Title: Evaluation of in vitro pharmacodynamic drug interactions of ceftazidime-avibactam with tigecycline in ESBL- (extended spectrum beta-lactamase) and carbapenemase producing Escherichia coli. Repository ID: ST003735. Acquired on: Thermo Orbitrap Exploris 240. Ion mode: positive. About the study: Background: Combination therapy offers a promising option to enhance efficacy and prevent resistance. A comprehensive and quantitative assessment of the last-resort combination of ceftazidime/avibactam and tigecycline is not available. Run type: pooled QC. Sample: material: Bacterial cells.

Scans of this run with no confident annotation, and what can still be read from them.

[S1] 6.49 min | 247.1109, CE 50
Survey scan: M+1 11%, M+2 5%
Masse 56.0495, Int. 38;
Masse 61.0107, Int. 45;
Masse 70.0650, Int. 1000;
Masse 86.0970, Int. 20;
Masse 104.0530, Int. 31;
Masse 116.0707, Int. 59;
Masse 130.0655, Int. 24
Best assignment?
[M+H]+ of C10H18N2O3S; probably Methionylproline, CSCCC(N)C(=O)N1CCCC1C(=O)O or a near isomer. (p = 0.73).
Ranked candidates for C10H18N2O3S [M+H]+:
- Methionylproline, CSCCC(N)C(=O)N1CCCC1C(=O)O, p=0.73
- Prolyl-Methionine, CSCCC(NC(=O)C1CCCN1)C(=O)O, p=0.04
- something else, p=0.23
Peaks:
- 61.0107 C2H5S+
- 70.0650 C4H8N+
- 116.0707 C5H10NO2+

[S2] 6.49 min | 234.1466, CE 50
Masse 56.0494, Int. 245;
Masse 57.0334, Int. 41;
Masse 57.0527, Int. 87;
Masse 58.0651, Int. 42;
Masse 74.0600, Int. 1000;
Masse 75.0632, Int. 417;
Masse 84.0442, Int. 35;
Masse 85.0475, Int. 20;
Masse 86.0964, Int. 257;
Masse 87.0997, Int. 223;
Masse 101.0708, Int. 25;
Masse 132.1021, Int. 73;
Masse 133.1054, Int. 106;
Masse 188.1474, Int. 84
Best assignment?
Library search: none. Formula: undetermined. Low-mass fragments fit 132.1021 C6H14NO2+, 86.0964 C5H12N+, 74.0600 C3H8NO+, 56.0494 C3H6N+. The spectrum may be mixed.

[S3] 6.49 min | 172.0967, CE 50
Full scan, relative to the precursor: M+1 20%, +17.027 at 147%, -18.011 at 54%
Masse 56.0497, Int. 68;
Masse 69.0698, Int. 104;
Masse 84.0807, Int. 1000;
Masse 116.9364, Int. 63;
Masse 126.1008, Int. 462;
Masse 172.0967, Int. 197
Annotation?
C8H14NO3+; most likely C8H13NO3 as [M+H]+. No structure assigned. This scan alone may not settle the call. (p = 0.91).
Peaks:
- 56.0497 C3H6N+
- 69.0698 C5H9+
- 84.0807 C5H10N+ loss of C3H4O3
- 172.0967 C8H14NO3+ precursor

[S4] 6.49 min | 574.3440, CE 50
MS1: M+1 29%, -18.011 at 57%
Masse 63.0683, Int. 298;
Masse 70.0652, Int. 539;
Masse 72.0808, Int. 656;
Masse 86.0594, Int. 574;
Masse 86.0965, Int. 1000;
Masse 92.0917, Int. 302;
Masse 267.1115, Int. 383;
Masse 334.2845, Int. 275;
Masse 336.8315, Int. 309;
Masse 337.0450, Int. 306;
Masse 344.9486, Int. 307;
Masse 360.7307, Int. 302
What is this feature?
Ion formula probably C26H48N5O9+. This spectrum alone may not be enough to confirm it. (p = 0.69).
Peaks:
- 70.0652 C4H8N+
- 72.0808 C4H10N+
- 86.0594 C4H8NO+
- 86.0965 C5H12N+
- 267.1115 C14H13N5O+•
- 334.2845 C20H36N3O+

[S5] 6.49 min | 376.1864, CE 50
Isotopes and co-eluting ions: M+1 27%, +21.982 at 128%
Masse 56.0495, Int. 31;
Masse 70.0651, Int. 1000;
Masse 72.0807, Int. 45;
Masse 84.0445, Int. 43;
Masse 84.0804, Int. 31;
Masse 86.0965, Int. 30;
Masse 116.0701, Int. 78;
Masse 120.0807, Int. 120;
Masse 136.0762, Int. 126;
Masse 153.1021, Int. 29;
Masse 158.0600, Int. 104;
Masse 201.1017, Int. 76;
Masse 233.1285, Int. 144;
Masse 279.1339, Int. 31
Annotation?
[M+H]+ of C19H25N3O5; a weak lead is Pro-Tyr-Pro, O=C(NC(Cc1ccc(O)cc1)C(=O)N1CCCC1C(=O)O)C1CCCN1 or something close to it. (p = 0.51).
Ranked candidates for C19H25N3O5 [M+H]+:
- Pro-Tyr-Pro, O=C(NC(Cc1ccc(O)cc1)C(=O)N1CCCC1C(=O)O)C1CCCN1, p=0.24
- something else, p=0.76
Peaks:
- 70.0651 C4H8N+
- 72.0807 C4H10N+
- 84.0445 C4H6NO+
- 116.0701 C5H10NO2+
- 120.0807 C8H10N+
- 136.0762 C8H10NO+
- 158.0600 C10H8NO+
- 201.1017 C12H13N2O+
- 233.1285 C13H17N2O2+

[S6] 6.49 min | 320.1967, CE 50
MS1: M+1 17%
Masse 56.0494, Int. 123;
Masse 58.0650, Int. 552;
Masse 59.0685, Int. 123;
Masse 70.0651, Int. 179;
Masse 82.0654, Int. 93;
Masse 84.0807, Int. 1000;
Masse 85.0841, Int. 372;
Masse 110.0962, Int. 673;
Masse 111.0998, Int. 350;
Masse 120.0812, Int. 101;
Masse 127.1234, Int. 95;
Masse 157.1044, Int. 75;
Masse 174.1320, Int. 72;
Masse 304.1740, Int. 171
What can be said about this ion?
C17H26N3O3+; most likely C17H25N3O3 as [M+H]+. No structure assigned. (p = 0.87).
Ranked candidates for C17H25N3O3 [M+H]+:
- NCCCN1CCCC1C(=O)NC(Cc1ccccc1)C(=O)O (in silico), p=0.10
- something else, p=0.90
Peaks:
- 56.0494 C3H6N+
- 58.0650 C3H8N+
- 70.0651 C4H8N+
- 82.0654 C5H8N+
- 84.0807 C5H10N+
- 110.0962 C7H12N+
- 120.0812 C8H10N+
- 127.1234 C7H15N2+

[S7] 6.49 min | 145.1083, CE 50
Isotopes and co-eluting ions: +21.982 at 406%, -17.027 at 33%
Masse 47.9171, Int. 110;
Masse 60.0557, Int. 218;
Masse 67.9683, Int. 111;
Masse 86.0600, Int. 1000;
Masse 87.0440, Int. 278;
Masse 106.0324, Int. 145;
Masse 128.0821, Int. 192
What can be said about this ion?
Likely 4-guanidinobutanamide, NC(=O)CCCN=C(N)N (C5H12N4O, [M+H]+). (p = 0.79).
Ranked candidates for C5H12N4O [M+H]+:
- 4-guanidinobutanamide, NC(=O)CCCN=C(N)N, p=0.79
- something else, p=0.21
Peaks:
- 86.0600 C4H8NO+ (piece *CCCC(N)=O)
- 128.0821 C5H10N3O+ loss of NH3

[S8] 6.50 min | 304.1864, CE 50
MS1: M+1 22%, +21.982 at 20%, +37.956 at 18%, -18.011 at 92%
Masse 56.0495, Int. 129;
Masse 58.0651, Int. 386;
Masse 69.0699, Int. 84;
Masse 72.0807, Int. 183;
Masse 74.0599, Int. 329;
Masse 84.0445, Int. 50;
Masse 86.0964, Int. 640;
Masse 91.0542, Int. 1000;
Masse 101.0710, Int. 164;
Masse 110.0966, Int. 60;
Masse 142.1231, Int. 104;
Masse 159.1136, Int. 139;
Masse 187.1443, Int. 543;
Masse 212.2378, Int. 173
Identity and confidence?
[M+H]+ of C13H25N3O5; a weak lead is Thr-Ile-Ala, CCC(C)C(NC(=O)C(N)C(C)O)C(=O)NC(C)C(=O)O or something close to it. (p = 0.61).
Ranked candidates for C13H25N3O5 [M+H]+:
- Thr-Ile-Ala, CCC(C)C(NC(=O)C(N)C(C)O)C(=O)NC(C)C(=O)O, p=0.61
- Thr-Leu-Ala, CC(C)CC(NC(=O)C(N)C(C)O)C(=O)NC(C)C(=O)O, p=0.04
- Thr-Ala-Ile, CCC(C)C(NC(=O)C(C)NC(=O)C(N)C(C)O)C(=O)O, p=0.03
- something else, p=0.32
Peaks:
- 56.0495 C3H6N+
- 58.0651 C3H8N+
- 69.0699 C5H9+
- 72.0807 C4H10N+
- 74.0599 C3H8NO+
- 84.0445 C4H6NO+
- 86.0964 C5H12N+
- 91.0542 C7H7+
- 101.0710 C4H9N2O+
- 110.0966 C7H12N+
- 142.1231 C8H16NO+
- 159.1136 C7H15N2O2+
- 187.1443 C9H19N2O2+
